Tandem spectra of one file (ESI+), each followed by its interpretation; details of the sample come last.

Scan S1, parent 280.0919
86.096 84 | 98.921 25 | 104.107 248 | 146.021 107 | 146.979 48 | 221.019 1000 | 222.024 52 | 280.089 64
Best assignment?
[M+Na]+ of C8H20NO6P; a weak lead is Glycero-3-phosphocholine, C[N+](C)(C)CCOP(=O)([O-])OCC(O)CO or something close to it. Likely class: Glycerophospholipids. Estimated probability 0.63. RT = 0.2 min.
Peak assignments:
- 86.096 C5H12N+
- 104.107 C5H14NO+
- 221.019 C5H11NaO6P+ loss of C3H9N
- 280.089 C8H20NNaO6P+ (precursor)
Structure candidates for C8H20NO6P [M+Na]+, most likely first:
- Glycero-3-phosphocholine, C[N+](C)(C)CCOP(=O)([O-])OCC(O)CO (0.47)
- beta-glycerylphosphocholine, C[N+](C)(C)CCOP(=O)([O-])OC(CO)CO (0.17)
- not listed (0.36)

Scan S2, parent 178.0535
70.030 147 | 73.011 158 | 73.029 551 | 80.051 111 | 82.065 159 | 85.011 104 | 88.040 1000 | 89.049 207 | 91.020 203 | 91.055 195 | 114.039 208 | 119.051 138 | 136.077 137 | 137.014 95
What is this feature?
Ion formula probably C6H12NO3S+. This spectrum alone may not be enough to confirm it. Estimated probability 0.73. RT = 0.3 min.
Peak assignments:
- 73.011 C3H5S+
- 73.029 C3H5O2+
- 82.065 C5H8N+ loss of CH4O3S
- 85.011 C4H5S+ loss of C2H7NO3
- 88.040 C3H6NO2+ loss of C3H6OS
Structure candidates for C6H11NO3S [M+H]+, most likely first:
- S-(1-Propenyl)-cysteine sulfoxide, CC=C[S+]([O-])CC(N)C(=O)O (0.33)
- not listed (0.67)

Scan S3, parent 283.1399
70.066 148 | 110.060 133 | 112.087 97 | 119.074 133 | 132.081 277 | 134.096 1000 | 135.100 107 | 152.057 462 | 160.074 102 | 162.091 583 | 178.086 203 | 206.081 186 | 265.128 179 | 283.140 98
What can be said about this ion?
Ion C12H19N4O4+, likely [M+H]+ of C12H18N4O4; structure open. Likely class: Carboxylic acids and derivatives. A better scan would help confirm this. Estimated probability 0.87. RT = 0.4 min.
Peak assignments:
- 70.066 C4H8N+
- 110.060 C6H8NO+
- 112.087 C5H10N3+
- 119.074 C8H9N+•
- 132.081 C9H10N+
- 134.096 C9H12N+
- 160.074 C8H8N4+•
- 162.091 C10H12NO+
- 178.086 C10H12NO2+
- 206.081 C11H12NO3+ loss of CH7N3O
- 265.128 C12H17N4O3+ loss of H2O
- 283.140 C12H19N4O4+ (precursor)

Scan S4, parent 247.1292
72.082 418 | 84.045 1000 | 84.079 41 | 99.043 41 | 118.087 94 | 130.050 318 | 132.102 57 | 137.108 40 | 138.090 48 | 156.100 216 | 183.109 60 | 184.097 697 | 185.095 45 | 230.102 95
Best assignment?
[M+H]+ of C10H18N2O5; best candidate, uncertain: gamma-glutamylvaline, CC(C)C(NC(=O)CCC(N)C(=O)O)C(=O)O. Likely class: Carboxylic acids and derivatives. Estimated probability 0.56. RT = 0.5 min.
Peak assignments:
- 72.082 C4H10N+
- 84.045 C4H6NO+
- 99.043 C5H7O2+
- 118.087 C5H12NO2+
- 130.050 C5H8NO3+
- 132.102 C6H14NO2+
- 137.108 C8H13N2+
- 184.097 C9H14NO3+ loss of CH5NO2
- 230.102 C10H16NO5+ loss of NH3
Structure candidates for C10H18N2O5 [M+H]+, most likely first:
- gamma-glutamylvaline, CC(C)C(NC(=O)CCC(N)C(=O)O)C(=O)O (0.56)
- 2-amino-5-[[(1S)-1-carboxybutyl]amino]-5-oxopentanoic acid, CCCC(NC(=O)CCC(N)C(=O)O)C(=O)O (0.04)
- H-glu-val-oh, CC(C)C(NC(=O)C(N)CCC(=O)O)C(=O)O (0.03)
- not listed (0.37)

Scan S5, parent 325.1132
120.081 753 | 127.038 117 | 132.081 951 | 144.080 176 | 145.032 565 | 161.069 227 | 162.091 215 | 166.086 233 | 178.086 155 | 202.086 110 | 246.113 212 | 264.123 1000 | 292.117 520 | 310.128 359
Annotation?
By mass alone: 144.080 C10H10N+, 132.081 C9H10N+, 120.081 C8H10N+. Possible markers: 120.081 (phenylalanine immonium). RT = 0.5 min

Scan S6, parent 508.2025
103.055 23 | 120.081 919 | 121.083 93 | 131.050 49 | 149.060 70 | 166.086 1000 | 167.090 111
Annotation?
Ion formula probably C21H34NO13+. This ion alone may not settle the call. Estimated probability 0.70. RT = 0.5 min.
Peak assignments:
- 120.081 C8H10N+
- 131.050 C9H7O+
- 149.060 C9H9O2+
- 166.086 C9H12NO2+

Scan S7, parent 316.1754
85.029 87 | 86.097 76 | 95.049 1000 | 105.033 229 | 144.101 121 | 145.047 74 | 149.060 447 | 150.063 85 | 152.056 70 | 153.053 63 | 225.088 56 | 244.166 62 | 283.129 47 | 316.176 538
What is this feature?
Ion formula probably C15H26NO6+. This spectrum alone may not be enough to confirm it. Estimated probability 0.81. RT = 0.6 min.
Peak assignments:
- 85.029 C4H5O2+
- 86.097 C5H12N+
- 95.049 C6H7O+
- 105.033 C7H5O+
- 144.101 C7H14NO2+
- 149.060 C9H9O2+
- 152.056 C4H10NO5+
- 316.176 C15H26NO6+ (precursor)

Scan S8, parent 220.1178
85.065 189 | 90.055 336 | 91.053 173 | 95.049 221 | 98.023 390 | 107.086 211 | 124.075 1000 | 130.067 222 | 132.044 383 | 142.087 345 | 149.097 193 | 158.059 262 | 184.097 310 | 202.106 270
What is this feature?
[M+H]+ of C9H17NO5, probably pantothenic acid, CC(C)(CO)C(O)C(=O)NCCC(=O)O. Estimated probability 0.78. RT = 0.7 min.
Peak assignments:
- 85.065 C5H9O+
- 90.055 C3H8NO2+
- 95.049 C6H7O+
- 98.023 C4H4NO2+
- 107.086 C8H11+
- 124.075 C7H10NO+ loss of C2H8O4
- 132.044 C8H6NO+ loss of CH12O4
- 142.087 C7H12NO2+ loss of C2H6O3
- 184.097 C9H14NO3+ loss of 2 H2O
- 202.106 C9H16NO4+ loss of H2O
Structure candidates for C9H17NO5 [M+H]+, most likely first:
- pantothenic acid, CC(C)(CO)C(O)C(=O)NCCC(=O)O (0.78)
- 3-[(3,5-dihydroxy-3-methylpentanoyl)amino]propanoic acid, CC(O)(CCO)CC(=O)NCCC(=O)O (0.03)
- not listed (0.19)

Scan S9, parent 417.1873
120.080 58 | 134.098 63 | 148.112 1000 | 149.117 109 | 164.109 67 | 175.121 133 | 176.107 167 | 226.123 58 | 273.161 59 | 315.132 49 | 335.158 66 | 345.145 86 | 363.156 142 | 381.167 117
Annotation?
Losses from the precursor: 2 H2O to 381.167, 3 H2O to 363.156. By mass alone: 148.112 C10H14N+. RT = 0.8 min

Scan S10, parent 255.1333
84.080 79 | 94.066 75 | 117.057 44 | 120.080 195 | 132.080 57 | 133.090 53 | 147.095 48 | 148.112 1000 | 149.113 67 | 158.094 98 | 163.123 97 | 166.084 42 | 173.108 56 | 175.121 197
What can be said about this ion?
Ion C12H19N2O4+, likely [M+H]+ of C12H18N2O4; structure open. Estimated probability 0.88. RT = 0.8 min.
Peak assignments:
- 84.080 C5H10N+
- 94.066 C6H8N+
- 120.080 C8H10N+
- 132.080 C9H10N+
- 148.112 C10H14N+
- 163.123 C10H15N2+ loss of C2H4O4
- 173.108 C11H13N2+ loss of CH6O4
Structure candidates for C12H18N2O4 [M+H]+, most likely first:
- pyrraline, NC(CCCCn1c(C=O)ccc1CO)C(=O)O (0.30)
- not listed (0.70)

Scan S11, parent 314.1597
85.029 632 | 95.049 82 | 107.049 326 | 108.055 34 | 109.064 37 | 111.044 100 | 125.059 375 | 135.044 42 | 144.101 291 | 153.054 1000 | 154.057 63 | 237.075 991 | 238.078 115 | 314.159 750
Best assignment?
Ion C15H24NO6+, likely [M+H]+ of C15H23NO6; structure open. Likely class: Fatty Acyls. Estimated probability 0.85. RT = 1.0 min.
Peak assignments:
- 85.029 C4H5O2+
- 95.049 C6H7O+
- 107.049 C7H7O+
- 111.044 C6H7O2+
- 125.059 C7H9O2+
- 135.044 C8H7O2+
- 144.101 C7H14NO2+
- 153.054 C8H9O3+
- 237.075 C12H13O5+ loss of C3H11NO
- 314.159 C15H24NO6+ (precursor)

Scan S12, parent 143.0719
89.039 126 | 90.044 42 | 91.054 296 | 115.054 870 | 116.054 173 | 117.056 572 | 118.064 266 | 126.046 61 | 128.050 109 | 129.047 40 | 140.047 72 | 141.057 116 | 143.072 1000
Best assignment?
Losses from the precursor: 3 H2O to 89.039. By mass alone: 128.050 C9H6N+, 115.054 C9H7+, 91.054 C7H7+, 89.039 C7H5+. Possible markers: 91.054 (benzyl or tropylium). RT = 1.0 min

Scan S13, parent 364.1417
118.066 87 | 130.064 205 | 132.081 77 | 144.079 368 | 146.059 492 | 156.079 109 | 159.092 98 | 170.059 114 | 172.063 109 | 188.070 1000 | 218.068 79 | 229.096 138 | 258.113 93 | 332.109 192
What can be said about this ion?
By mass alone: 132.081 C9H10N+, 118.066 C8H8N+. RT = 1.1 min

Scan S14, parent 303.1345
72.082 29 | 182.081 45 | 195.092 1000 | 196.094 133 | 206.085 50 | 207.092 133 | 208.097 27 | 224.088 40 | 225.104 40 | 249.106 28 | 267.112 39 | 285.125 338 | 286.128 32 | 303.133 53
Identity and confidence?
[M+H]+ of C16H18N2O4; best candidate, uncertain: Aspergillspin B, OCC(O)C(O)CC(O)c1nccc2c1[nH]c1ccccc12. Likely class: Harmala alkaloids. Estimated probability 0.63. RT = 2.8 min.
Peak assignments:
- 182.081 C9H12NO3+
- 195.092 C13H11N2+
- 207.092 C14H11N2+ loss of C2H8O4
- 285.125 C16H17N2O3+ loss of H2O
- 303.133 C16H19N2O4+ (precursor)
Structure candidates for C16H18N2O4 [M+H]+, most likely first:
- Aspergillspin B, OCC(O)C(O)CC(O)c1nccc2c1[nH]c1ccccc12 (0.63)
- not listed (0.37)

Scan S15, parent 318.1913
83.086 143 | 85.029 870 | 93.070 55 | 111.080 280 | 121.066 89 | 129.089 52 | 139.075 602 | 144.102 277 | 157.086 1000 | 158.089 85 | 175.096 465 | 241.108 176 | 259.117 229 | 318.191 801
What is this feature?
A weak lead: CAR 8:1;O2, C15H27NO6, [M+H]+. Estimated probability 0.54. RT = 3.0 min.
Peak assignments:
- 83.086 C6H11+
- 85.029 C4H5O2+
- 93.070 C7H9+
- 111.080 C7H11O+
- 121.066 C8H9O+
- 139.075 C8H11O2+
- 144.102 C7H14NO2+
- 157.086 C8H13O3+
- 175.096 C8H15O4+
- 241.108 C12H17O5+ loss of C3H11NO
- 259.117 C12H19O6+ loss of C3H9N
- 318.191 C15H28NO6+ (precursor)

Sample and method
Source given for the study: food metagenome
Instrument: maXis
Study design: Global FoodOmics survey of metabolites in many fruits and vegetables, extracted with ethanol. Each run is a different food item, with no experimental treatment groups, plus blanks and a standard mix.
Preparation in this study: Standard ethanol extraction; C18 reversed-phase UHPLC; Bruker maXis Impact Q-TOF, positive polarity LC-MS/MS.
Sample: extract: ethanol; treatment: cooked; method: C18 RP-UHPLC, positive mode, maXis Impact
Study: GFOP - Food - Plate12 fruit vegetable
